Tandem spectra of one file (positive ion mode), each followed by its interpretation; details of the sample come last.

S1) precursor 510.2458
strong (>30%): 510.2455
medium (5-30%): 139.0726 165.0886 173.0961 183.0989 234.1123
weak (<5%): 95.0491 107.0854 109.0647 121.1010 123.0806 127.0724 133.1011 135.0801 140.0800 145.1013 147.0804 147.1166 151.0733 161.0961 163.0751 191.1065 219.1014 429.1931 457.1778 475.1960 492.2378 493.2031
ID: Ranked ion formulas (unconfirmed): C27H37NNaO7+ 0.44. Fragments with one fitting formula: 147.1166 C11H15+, 145.1013 C11H13+, 123.0806 C8H11O+, 109.0647 C7H9O+, 107.0854 C8H11+, 95.0491 C6H7O+. RT 395 s.

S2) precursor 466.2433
strong (>30%): 466.2454 [precursor]
medium (5-30%): 83.0492 [C5H7O+] 122.0599 [C7H8NO+] 150.0912 [C9H12NO+] 250.1445 [C14H20NO3+] 366.1903 [C19H28NO6+] 385.1588 385.2067 403.1729 413.2001 431.1699 431.2204 449.1825
weak (<5%): 107.0854 [C8H11+] 109.0650 [C7H9O+] 119.0856 [C9H11+] 123.0807 [C8H11O+] 135.0806 149.0962 [C10H13O+] 168.1016 [C9H14NO2+] 297.1487 341.1756 [C21H25O4+] 367.1533 [C22H23O5+] 367.1901 [C23H27O4+] 371.1498 [C21H23O6+] 395.1873 413.1577 449.2386
ID: Tentative composition C24H36NO8+. Estimated probability 0.80. RT 395 s.

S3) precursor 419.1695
strong (>30%): 93.0697 [C7H9+] 95.0856 [C7H11+] 107.0856 [C8H11+] 109.0646 [C7H9O+] 119.0853 [C9H11+] 121.1012 123.0805 [C8H11O+] 135.0805 145.1011 [C11H13+] 149.0964 [C10H13O+] 151.0754 [C9H11O2+] 157.1012 [C12H13+] 159.1167 [C12H15+] 161.0959 [C11H13O+] 165.0912 [C10H13O2+] 187.1113 [C13H15O+] 241.1210 313.1790 [C20H25O3+] 337.1802 341.1752 [C21H25O4+] 355.1534 [C21H23O5+] 355.1913 373.1575 373.2069 383.1475 383.1877 401.1498 401.2018
ID: Tentative composition C22H27O8+. This scan alone may not settle the call. Estimated probability 0.88. RT 398 s.

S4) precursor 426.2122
strong (>30%): 327.1591 [C20H23O4+] 345.1697 [C20H25O5+] 363.1798 [C20H27O6+] 373.1627 391.1747 [C21H27O7+] 409.1915
medium (5-30%): 107.0851 [C8H11+] 119.0856 [C9H11+] 123.0801 [C8H11O+] 133.1009 173.0960 [C12H13O+] 187.1119 [C13H15O+] 285.1483 [C18H21O3+] 299.1635 [C19H23O3+] 303.1590 [C18H23O4+] 317.1383 [C18H21O5+] 317.1745 [C19H25O4+] 331.1546 [C19H23O5+] 345.1318 349.1660 355.1506 363.1420 373.2059 377.1618 391.1353 391.2138 408.2898 409.1441
ID: Ion C21H32NO8+, likely [M+NH4]+ of C21H28O8; structure open. This scan alone may not settle the call. Estimated probability 0.87. RT 398 s.

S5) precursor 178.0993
strong (>30%): 83.0856 [C6H11+] 97.1011 [C7H13+] 125.0960 178.0991 [precursor]
medium (5-30%): 86.0601 [C4H8NO+] 100.0756 [C5H10NO+] 100.1120 [C6H14N+] 107.0854 142.1225 [C8H16NO+]
weak (<5%): 79.0544 [C6H7+] 81.0700 [C6H9+] 83.0492 84.0808 88.0756 124.1119
ID: Tentatively 8-chlorooctanamide, NC(=O)CCCCCCCCl (C8H16ClNO, [M+H]+). Class: Fatty Acyls. Estimated probability 0.64. RT 399 s.
Possible structures for C8H16ClNO [M+H]+ (probability): 8-chlorooctanamide, NC(=O)CCCCCCCCl: 0.64 | not listed: 0.36

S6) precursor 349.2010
strong (>30%): 303.1590 [C18H23O4+] 331.1537 331.1907 [C20H27O4+] 349.2000 [precursor]
medium (5-30%): 93.0698 [C7H9+] 95.0492 [C6H7O+] 95.0857 [C7H11+] 107.0856 [C8H11+] 109.0649 [C7H9O+] 109.1012 [C8H13+] 119.0855 [C9H11+] 121.1013 123.0804 [C8H11O+] 133.1011 137.0961 [C9H13O+] 145.1013 [C11H13+] 159.1170 [C12H15+] 171.1166 [C13H15+] 187.1117 [C13H15O+] 229.1223 [C15H17O2+] 243.1384 [C16H19O2+] 257.1537 [C17H21O2+] 271.1331 [C17H19O3+] 285.1485 [C18H21O3+] 285.1847 [C19H25O2+] 289.1440 [C17H21O4+] 313.1434 313.1796 [C20H25O3+]
ID: Ion C20H29O5+, likely [M+H]+ of C20H28O5; structure open. Estimated probability 0.88. RT 401 s.

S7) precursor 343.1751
strong (>30%): 95.0492 [C6H7O+] 139.0753 [C8H11O2+] 199.0963 [C10H15O4+]
medium (5-30%): 81.0700 [C6H9+] 83.0492 [C5H7O+] 93.0698 [C7H9+] 95.0855 [C7H11+] 97.0649 [C6H9O+] 107.0854 [C8H11+] 109.0647 [C7H9O+] 109.1012 [C8H13+] 111.0803 [C7H11O+] 119.0854 [C9H11+] 121.1011 123.0801 [C8H11O+] 125.0958 [C8H13O+] 135.0801 153.0908 [C9H13O2+] 163.0752 [C10H11O2+] 167.1069 [C10H15O2+] 181.0859 [C10H13O3+] 187.0960 [C9H15O4+] 208.0974 279.1115 297.1492 311.1378 325.1080 325.1446
ID: Tentative composition C17H27O7+. Estimated probability 0.79. RT 401 s.

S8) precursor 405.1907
strong (>30%): 387.1816 405.1893 [precursor]
medium (5-30%): 81.0700 [C6H9+] 93.0700 [C7H9+] 95.0855 [C7H11+] 107.0853 [C8H11+] 109.0646 [C7H9O+] 119.0857 [C9H11+] 123.0803 [C8H11O+] 133.1011 135.0806 147.0804 [C10H11O+] 157.1013 [C12H13+] 159.1169 [C12H15+] 161.0962 [C11H13O+] 173.0957 [C12H13O+] 267.1373 [C18H19O2+] 299.1644 [C19H23O3+] 313.1443 [C19H21O4+] 313.1798 [C20H25O3+] 323.1639 [C21H23O3+] 327.1591 [C20H23O4+] 341.1377 [C20H21O5+] 341.1748 [C21H25O4+] 359.1857 [C21H27O5+] 369.1671 387.1416 388.1839
ID: Ion C22H29O7+, likely [M+H]+ of C22H28O7; structure open. Estimated probability 0.91. RT 402 s.

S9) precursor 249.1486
strong (>30%): 203.0701 249.1470 [precursor]
medium (5-30%): 95.0490 [C6H7O+] 105.0700 [C8H9+] 107.0855 [C8H11+] 111.0440 [C6H7O2+] 119.0855 [C9H11+] 123.0439 [C7H7O2+] 133.1012 145.1011 [C11H13+] 147.0802 [C10H11O+] 157.1010 [C12H13+] 161.0961 [C11H13O+] 175.0752 [C11H11O2+] 185.1324 [C14H17+] 189.0906 [C12H13O2+] 189.1273 [C13H17O+] 191.1066 [C12H15O2+] 193.0858 [C11H13O3+] 203.1052 203.1430 [C14H19O+] 207.1378 [C13H19O2+] 213.1272 [C15H17O+] 231.1018 231.1377 [C15H19O2+]
weak (<5%): 171.1168 [C13H15+] 173.0962 [C12H13O+] 231.0652
ID: Ion C15H21O3+, likely [M+H]+ of C15H20O3; structure open. Estimated probability 0.78. RT 402 s.

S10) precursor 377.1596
strong (>30%): 313.1434 [C19H21O4+] 359.1482 [C20H23O6+] 359.1864 377.1575 [precursor]
medium (5-30%): 95.0492 [C6H7O+] 95.0856 [C7H11+] 107.0854 [C8H11+] 109.0647 [C7H9O+] 119.0858 [C9H11+] 121.1013 133.1010 145.1013 [C11H13+] 157.1012 [C12H13+] 159.1163 [C12H15+] 161.0959 [C11H13O+] 171.1162 [C13H15+] 229.1222 [C15H17O2+] 243.1380 [C16H19O2+] 253.1223 [C17H17O2+] 271.1353 271.1666 285.1484 [C18H21O3+] 299.1278 [C18H19O4+] 313.1798 331.1518 331.1907 341.1433 341.1740
ID: Ion C20H25O7+, likely [M+H]+ of C20H24O7; structure open. Estimated probability 0.76. RT 403 s.

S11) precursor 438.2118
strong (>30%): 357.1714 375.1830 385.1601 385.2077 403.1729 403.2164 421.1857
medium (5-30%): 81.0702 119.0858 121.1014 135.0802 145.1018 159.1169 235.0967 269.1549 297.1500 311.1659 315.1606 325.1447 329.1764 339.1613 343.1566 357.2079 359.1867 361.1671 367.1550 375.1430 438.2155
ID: Tentative composition C22H32NO8+. This scan alone may not settle the call. RT 403 s.

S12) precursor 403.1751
strong (>30%): 385.1613 403.1741 [precursor]
medium (5-30%): 95.0854 [C7H11+] 107.0856 [C8H11+] 109.0650 [C7H9O+] 119.0854 [C9H11+] 121.1010 133.1010 135.0803 145.1011 [C11H13+] 157.1009 [C12H13+] 159.0803 [C11H11O+] 159.1172 [C12H15+] 163.0753 [C10H11O2+] 173.0959 [C12H13O+] 255.1375 [C17H19O2+] 269.1534 [C18H21O2+] 293.1543 [C20H21O2+] 297.1486 [C19H21O3+] 311.1643 [C20H23O3+] 321.1480 [C21H21O3+] 325.1442 [C20H21O4+] 339.1590 [C21H23O4+] 339.1963 357.1693 [C21H25O5+] 367.1499 367.1910 385.2100
ID: Ion C22H27O7+, likely [M+H]+ of C22H26O7; structure open. This scan alone may not settle the call. Estimated probability 0.78. RT 406 s.

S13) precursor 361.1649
strong (>30%): 343.1539 [C20H23O5+] 361.1636 [precursor]
medium (5-30%): 93.0698 [C7H9+] 95.0857 [C7H11+] 107.0855 [C8H11+] 109.0647 [C7H9O+] 119.0856 [C9H11+] 121.1008 123.0803 [C8H11O+] 135.0804 145.1015 [C11H13+] 149.0965 [C10H13O+] 157.1008 [C12H13+] 161.0956 [C11H13O+] 175.1113 [C12H15O+] 187.1120 [C13H15O+] 213.0918 [C14H13O2+] 213.1276 [C15H17O+] 227.1061 [C15H15O2+] 227.1420 255.1382 [C17H19O2+] 269.1538 [C18H21O2+] 283.1328 [C18H19O3+] 297.1490 [C19H21O3+] 301.1443 [C18H21O4+] 315.1590 [C19H23O4+] 325.1443 [C20H21O4+] 343.1918
ID: Ion formula C20H25O6+; adduct and structure open. This scan alone may not settle the call. Estimated probability 0.94. RT 408 s.

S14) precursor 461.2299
strong (>30%): 84.0809 [C5H10N+] 182.1176 [C10H16NO2+] 235.0972 [C14H11N4+]
medium (5-30%): 93.0699 [C7H9+] 95.0856 [C7H11+] 99.0440 [C5H7O2+] 107.0855 [C8H11+] 109.0647 [C7H9O+] 119.0854 [C9H11+] 123.0803 [C8H11O+] 133.1009 135.0804 145.1009 [C11H13+] 151.0748 [C9H11O2+] 161.0963 [C11H13O+] 175.0756 [C11H11O2+] 177.0908 [C11H13O2+] 207.0925 [C14H11N2+] 209.1322 [C16H17+] 210.1134 [C11H16NO3+] 379.1909 397.2016 415.2122 425.1927 426.1976 443.1536 443.2146 461.2236
ID: Tentatively O=CCCCC(=O)NC1(C(=O)NCc2ccc(-c3ccccc3-c3nn[nH]n3)cc2)CCCC1 or a related isomer (C25H28N6O3, [M+H]+). Estimated probability 0.51. RT 409 s.

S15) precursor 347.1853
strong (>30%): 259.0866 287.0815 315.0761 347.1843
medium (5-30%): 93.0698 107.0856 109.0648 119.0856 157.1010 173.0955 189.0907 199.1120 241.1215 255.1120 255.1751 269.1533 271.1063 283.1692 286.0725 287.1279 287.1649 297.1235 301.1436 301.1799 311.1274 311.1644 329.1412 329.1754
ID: Ion formula C20H27O5+; adduct and structure open. RT 418 s.

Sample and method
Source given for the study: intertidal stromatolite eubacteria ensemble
Acquired on: Q Exactive
Run details: setting: stromatolite barrage pool; site: S4; method: C18 reverse phase, positive ESI, Q Exactive; material: pool water (dissolved organic matter)
Study: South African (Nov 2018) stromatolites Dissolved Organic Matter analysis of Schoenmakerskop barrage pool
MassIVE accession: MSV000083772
